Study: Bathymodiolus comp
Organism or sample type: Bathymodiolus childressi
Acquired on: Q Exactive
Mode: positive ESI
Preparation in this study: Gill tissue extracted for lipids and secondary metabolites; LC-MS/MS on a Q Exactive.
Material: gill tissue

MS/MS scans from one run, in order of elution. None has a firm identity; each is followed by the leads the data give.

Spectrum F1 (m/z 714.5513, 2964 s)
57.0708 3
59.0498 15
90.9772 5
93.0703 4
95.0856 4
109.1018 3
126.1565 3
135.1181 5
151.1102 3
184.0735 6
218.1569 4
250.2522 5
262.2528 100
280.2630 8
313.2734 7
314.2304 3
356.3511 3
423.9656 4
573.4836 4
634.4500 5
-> Likely the lipid HexCer 34:2;O3 (C40H75NO9, [M+H]+).
Peaks:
- 59.0498: C3H7O+
- 95.0856: C7H11+
- 135.1181: C10H15+
- 262.2528: C18H32N+

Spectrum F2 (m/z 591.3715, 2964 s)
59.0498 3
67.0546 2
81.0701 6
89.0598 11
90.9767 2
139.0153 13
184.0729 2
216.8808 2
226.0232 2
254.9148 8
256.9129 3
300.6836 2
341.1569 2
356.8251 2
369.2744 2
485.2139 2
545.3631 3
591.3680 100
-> By mass alone: 89.0598 C4H9O2+, 81.0701 C6H9+, 67.0546 C5H7+, 59.0498 C3H7O+. Commonly read as 89.0598 (polyethylene glycol unit), though other structures fit.

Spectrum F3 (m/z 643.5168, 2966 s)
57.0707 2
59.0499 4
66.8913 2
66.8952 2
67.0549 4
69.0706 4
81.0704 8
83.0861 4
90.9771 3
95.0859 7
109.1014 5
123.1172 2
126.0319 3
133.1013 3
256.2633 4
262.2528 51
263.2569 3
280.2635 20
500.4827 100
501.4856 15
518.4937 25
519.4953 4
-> Tentatively CCCCCCCCCC=CCCC=CC(O)C(COP(=O)(O)CCN)NC(=O)CCCCCCCCCCCCCCC or a related isomer (C36H71N2O5P, [M+H]+).
Peaks:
- 81.0704: C6H9+
- 83.0861: C6H11+
- 95.0859: C7H11+
- 109.1014: C8H13+
- 256.2633: C16H34NO+
- 262.2528: C18H32N+
- 280.2635: C18H34NO+
- 500.4827: C34H62NO+
- 518.4937: C34H64NO2+
Candidates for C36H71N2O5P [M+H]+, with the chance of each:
- CCCCCCCCCC=CCCC=CC(O)C(COP(=O)(O)CCN)NC(=O)CCCCCCCCCCCCCCC 0.38
- something else 0.62

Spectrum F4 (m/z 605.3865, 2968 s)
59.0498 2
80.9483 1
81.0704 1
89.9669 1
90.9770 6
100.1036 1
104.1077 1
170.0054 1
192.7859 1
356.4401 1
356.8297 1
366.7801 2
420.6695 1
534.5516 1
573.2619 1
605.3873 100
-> By mass alone: 104.1077 C5H14NO+, 81.0704 C6H9+, 59.0498 C3H7O+. Commonly read as 104.1077 (choline), though other structures fit.

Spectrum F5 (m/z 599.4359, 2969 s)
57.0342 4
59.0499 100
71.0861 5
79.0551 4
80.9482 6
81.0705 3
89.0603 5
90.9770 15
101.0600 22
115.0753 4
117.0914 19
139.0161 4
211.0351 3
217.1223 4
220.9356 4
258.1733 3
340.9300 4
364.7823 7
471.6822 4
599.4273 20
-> Tentatively CC(O)COC(C)COC(C)COC(C)COC(C)COCC(C)OCC(C)OCC(C)OCC(C)OCC(C)O or a related isomer (C30H62O11, [M+H]+). Likely class: Organooxygen compounds.
Peaks:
- 59.0499: C3H7O+
- 71.0861: C5H11+
- 89.0603: C4H9O2+
- 101.0600: C5H9O2+
- 117.0914: C6H13O2+
Candidates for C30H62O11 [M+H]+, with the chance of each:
- PPG (10), CC(O)COC(C)COC(C)COC(C)COC(C)COC(C)COC(C)COC(C)COC(C)COC(C)CO 0.30
- CC(O)COC(C)COC(C)COC(C)COC(C)COCC(C)OCC(C)OCC(C)OCC(C)OCC(C)O 0.13
- something else 0.57

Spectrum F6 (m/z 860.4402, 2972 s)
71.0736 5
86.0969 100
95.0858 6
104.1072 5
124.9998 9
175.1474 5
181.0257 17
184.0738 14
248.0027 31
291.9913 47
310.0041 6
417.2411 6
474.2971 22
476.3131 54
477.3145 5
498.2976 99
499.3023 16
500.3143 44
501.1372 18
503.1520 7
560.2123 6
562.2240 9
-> By mass alone: 104.1072 C5H14NO+, 95.0858 C7H11+, 86.0969 C5H12N+.

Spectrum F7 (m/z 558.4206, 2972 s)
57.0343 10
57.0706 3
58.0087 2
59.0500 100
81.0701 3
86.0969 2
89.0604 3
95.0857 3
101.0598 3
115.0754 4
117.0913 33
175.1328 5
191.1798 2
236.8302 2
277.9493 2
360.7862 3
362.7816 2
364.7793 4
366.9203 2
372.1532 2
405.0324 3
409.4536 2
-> Tentatively PPG (9), CC(O)COC(C)COC(C)COC(C)COC(C)COC(C)COC(C)COC(C)COC(C)CO (C27H56O10, [M+NH4]+). Likely class: Organooxygen compounds.
Peaks:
- 57.0343: C3H5O+
- 59.0500: C3H7O+
- 115.0754: C6H11O2+
- 117.0913: C6H13O2+
- 175.1328: C9H19O3+
Candidates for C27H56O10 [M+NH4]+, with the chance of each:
- PPG (9), CC(O)COC(C)COC(C)COC(C)COC(C)COC(C)COC(C)COC(C)COC(C)CO 0.57
- something else 0.43

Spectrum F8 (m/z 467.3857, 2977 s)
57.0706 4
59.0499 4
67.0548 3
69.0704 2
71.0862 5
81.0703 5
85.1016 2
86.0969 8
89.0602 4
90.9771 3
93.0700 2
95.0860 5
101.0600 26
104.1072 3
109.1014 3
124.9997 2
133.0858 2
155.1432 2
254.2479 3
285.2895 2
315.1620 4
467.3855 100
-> Tentative formulas, best first: C27H51N2O4+, score 0.14. By mass alone: 155.1432 C10H19O+, 109.1014 C8H13+, 104.1072 C5H14NO+, 101.0600 C5H9O2+, 95.0860 C7H11+, 93.0700 C7H9+, 89.0602 C4H9O2+, 86.0969 C5H12N+, 85.1016 C6H13+, 81.0703 C6H9+, 71.0862 C5H11+, 69.0704 C5H9+, 67.0548 C5H7+, 57.0706 C4H9+.

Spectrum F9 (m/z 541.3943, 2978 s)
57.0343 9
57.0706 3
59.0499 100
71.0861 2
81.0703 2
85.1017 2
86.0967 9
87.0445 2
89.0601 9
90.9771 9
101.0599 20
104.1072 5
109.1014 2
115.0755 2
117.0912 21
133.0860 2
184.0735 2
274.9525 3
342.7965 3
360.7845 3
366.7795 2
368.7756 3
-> Likely PPG (9), CC(O)COC(C)COC(C)COC(C)COC(C)COC(C)COC(C)COC(C)COC(C)CO (C27H56O10, [M+H]+). Likely class: Organooxygen compounds.
Peaks:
- 57.0343: C3H5O+
- 59.0499: C3H7O+
- 89.0601: C4H9O2+ from *COC(C)CO
- 101.0599: C5H9O2+
- 117.0912: C6H13O2+
Candidates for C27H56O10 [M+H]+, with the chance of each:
- PPG (9), CC(O)COC(C)COC(C)COC(C)COC(C)COC(C)COC(C)COC(C)COC(C)CO 0.71
- something else 0.29

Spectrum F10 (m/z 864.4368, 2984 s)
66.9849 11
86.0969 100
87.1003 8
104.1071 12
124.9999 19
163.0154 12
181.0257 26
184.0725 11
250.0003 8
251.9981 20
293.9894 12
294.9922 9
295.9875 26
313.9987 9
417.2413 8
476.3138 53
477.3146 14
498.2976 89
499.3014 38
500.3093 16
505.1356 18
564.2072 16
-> By mass alone: 104.1071 C5H14NO+, 86.0969 C5H12N+.

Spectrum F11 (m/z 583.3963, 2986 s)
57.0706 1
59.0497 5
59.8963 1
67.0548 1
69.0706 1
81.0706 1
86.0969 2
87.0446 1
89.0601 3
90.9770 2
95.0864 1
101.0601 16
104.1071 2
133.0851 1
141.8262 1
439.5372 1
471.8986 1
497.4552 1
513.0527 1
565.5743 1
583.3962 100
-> By mass alone: 104.1071 C5H14NO+, 101.0601 C5H9O2+, 89.0601 C4H9O2+, 87.0446 C4H7O2+, 86.0969 C5H12N+, 81.0706 C6H9+, 69.0706 C5H9+, 67.0548 C5H7+, 59.0497 C3H7O+, 57.0706 C4H9+. Commonly read as 89.0601 (polyethylene glycol unit), though other structures fit.

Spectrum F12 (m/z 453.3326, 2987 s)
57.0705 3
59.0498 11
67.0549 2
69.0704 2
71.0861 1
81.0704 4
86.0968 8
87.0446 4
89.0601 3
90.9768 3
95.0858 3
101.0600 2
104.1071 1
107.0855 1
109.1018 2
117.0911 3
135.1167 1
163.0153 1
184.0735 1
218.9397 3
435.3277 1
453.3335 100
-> Tentative formulas, best first: C25H45N2O5+, score 0.54. Assuming C25H45N2O5+: fragments: 135.1167 C10H15+, 117.0911 C6H13O2+, 109.1018 C8H13+, 107.0855 C8H11+, 104.1071 C5H14NO+, 101.0600 C5H9O2+, 95.0858 C7H11+, 87.0446 C4H7O2+, 86.0968 C5H12N+, 81.0704 C6H9+, 71.0861 C5H11+, 69.0704 C5H9+, 67.0549 C5H7+, 59.0498 C3H7O+, 57.0705 C4H9+.

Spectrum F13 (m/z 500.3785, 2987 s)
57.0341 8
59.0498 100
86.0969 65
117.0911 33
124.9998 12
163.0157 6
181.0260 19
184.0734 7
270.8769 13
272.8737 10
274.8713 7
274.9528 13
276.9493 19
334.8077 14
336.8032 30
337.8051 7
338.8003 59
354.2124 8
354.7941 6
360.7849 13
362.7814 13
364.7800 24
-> Best ion formula, uncertain: C24H54NO9+.

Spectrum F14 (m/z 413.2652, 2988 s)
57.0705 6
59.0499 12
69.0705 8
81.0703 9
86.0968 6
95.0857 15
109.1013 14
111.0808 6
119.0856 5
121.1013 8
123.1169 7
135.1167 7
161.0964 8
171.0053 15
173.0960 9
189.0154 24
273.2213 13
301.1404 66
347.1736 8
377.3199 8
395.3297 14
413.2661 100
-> Best ion formula, uncertain: C24H38NaO4+. Likely class: Benzene and substituted derivatives.
Peaks:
- 57.0705: C4H9+
- 59.0499: C3H7O+
- 69.0705: C5H9+
- 81.0703: C6H9+
- 95.0857: C7H11+
- 109.1013: C8H13+
- 111.0808: C7H11O+
- 119.0856: C9H11+
- 121.1013: C9H13+
- 123.1169: C9H15+
- 135.1167: C10H15+
- 161.0964: C11H13O+
- 173.0960: C12H13O+
- 189.0154: C8H6NaO4+
- 273.2213: C19H29O+
- 413.2661: C24H38NaO4+ (precursor)

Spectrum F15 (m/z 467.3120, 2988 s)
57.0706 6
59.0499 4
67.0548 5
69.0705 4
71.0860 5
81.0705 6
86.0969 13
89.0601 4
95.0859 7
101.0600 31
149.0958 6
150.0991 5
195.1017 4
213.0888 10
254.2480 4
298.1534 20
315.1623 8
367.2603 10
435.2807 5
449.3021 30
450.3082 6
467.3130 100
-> Tentative formulas, best first: C25H43N2O6+, score 0.53. If right, neutral C25H42N2O6, [M+H]+. Assuming C25H43N2O6+: fragment formulas: 449.3021 C25H41N2O5+, 367.2603 C20H35N2O4+, 254.2480 C16H32NO+, 195.1017 C11H15O3+, 149.0958 C10H13O+, 101.0600 C5H9O2+, 95.0859 C7H11+, 86.0969 C5H12N+, 81.0705 C6H9+, 71.0860 C5H11+, 69.0705 C5H9+, 67.0548 C5H7+, 59.0499 C3H7O+, 57.0706 C4H9+. Neutral losses: H2O to 449.3021.

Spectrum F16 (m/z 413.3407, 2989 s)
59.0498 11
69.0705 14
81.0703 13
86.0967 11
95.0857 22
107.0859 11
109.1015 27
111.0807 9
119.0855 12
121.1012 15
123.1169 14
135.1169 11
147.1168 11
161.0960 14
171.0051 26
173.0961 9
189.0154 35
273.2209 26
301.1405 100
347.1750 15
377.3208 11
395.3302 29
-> Neutral losses: 2 H2O to 377.3208. By mass alone: 147.1168 C11H15+, 135.1169 C10H15+, 123.1169 C9H15+, 121.1012 C9H13+, 119.0855 C9H11+, 111.0807 C7H11O+, 109.1015 C8H13+, 107.0859 C8H11+, 95.0857 C7H11+, 86.0967 C5H12N+, 81.0703 C6H9+, 69.0705 C5H9+, 59.0498 C3H7O+.

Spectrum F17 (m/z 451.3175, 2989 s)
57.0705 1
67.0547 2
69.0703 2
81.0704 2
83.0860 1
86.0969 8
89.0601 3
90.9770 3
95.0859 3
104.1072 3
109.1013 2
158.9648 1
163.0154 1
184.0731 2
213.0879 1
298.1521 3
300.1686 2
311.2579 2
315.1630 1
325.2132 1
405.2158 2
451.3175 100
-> By mass alone: 109.1013 C8H13+, 104.1072 C5H14NO+, 95.0859 C7H11+, 89.0601 C4H9O2+, 86.0969 C5H12N+, 83.0860 C6H11+, 81.0704 C6H9+, 69.0703 C5H9+, 67.0547 C5H7+, 57.0705 C4H9+. Commonly read as 104.1072 (choline), 89.0601 (polyethylene glycol unit), though other structures fit.

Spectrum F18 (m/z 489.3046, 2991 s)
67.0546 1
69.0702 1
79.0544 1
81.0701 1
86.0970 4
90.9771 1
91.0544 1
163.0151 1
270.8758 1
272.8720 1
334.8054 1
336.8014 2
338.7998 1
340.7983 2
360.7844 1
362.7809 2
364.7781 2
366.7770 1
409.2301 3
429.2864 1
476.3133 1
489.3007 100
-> By mass alone: 91.0544 C7H7+, 86.0970 C5H12N+, 81.0701 C6H9+, 79.0544 C6H7+, 69.0702 C5H9+, 67.0546 C5H7+. Commonly read as 91.0544 (benzyl or tropylium), 86.0970 (leucine or isoleucine immonium), though other structures fit.

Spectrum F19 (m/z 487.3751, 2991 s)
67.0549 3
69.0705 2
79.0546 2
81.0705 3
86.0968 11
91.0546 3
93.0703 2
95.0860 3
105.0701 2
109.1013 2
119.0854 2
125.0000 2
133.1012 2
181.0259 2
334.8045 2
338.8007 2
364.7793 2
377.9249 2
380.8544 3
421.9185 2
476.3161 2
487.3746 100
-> By mass alone: 133.1012 C10H13+, 119.0854 C9H11+, 109.1013 C8H13+, 105.0701 C8H9+, 95.0860 C7H11+, 93.0703 C7H9+, 91.0546 C7H7+, 86.0968 C5H12N+, 81.0705 C6H9+, 79.0546 C6H7+, 69.0705 C5H9+, 67.0549 C5H7+. Commonly read as 91.0546 (benzyl or tropylium), though other structures fit.

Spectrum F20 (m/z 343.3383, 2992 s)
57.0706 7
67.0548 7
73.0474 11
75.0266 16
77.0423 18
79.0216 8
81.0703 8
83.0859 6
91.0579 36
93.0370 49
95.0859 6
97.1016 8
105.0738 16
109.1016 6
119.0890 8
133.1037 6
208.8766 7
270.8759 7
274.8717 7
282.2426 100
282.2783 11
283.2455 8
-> By mass alone: 109.1016 C8H13+, 97.1016 C7H13+, 95.0859 C7H11+, 83.0859 C6H11+, 81.0703 C6H9+, 67.0548 C5H7+, 57.0706 C4H9+.

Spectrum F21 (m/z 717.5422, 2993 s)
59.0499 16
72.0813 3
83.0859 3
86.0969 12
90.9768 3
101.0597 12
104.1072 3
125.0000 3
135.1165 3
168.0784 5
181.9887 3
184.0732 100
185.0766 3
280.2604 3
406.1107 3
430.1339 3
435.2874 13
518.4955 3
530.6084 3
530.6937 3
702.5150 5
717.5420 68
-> By mass alone: 101.0597 C5H9O2+, 86.0969 C5H12N+, 59.0499 C3H7O+.

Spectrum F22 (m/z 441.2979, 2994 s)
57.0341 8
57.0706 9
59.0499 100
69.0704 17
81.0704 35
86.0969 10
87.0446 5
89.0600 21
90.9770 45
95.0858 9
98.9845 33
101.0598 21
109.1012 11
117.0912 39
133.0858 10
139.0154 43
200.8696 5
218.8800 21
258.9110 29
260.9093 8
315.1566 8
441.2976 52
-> By mass alone: 117.0912 C6H13O2+, 109.1012 C8H13+, 101.0598 C5H9O2+, 95.0858 C7H11+, 89.0600 C4H9O2+, 86.0969 C5H12N+, 81.0704 C6H9+, 69.0704 C5H9+, 59.0499 C3H7O+, 57.0706 C4H9+, 57.0341 C3H5O+. Commonly read as 89.0600 (polyethylene glycol unit), though other structures fit.
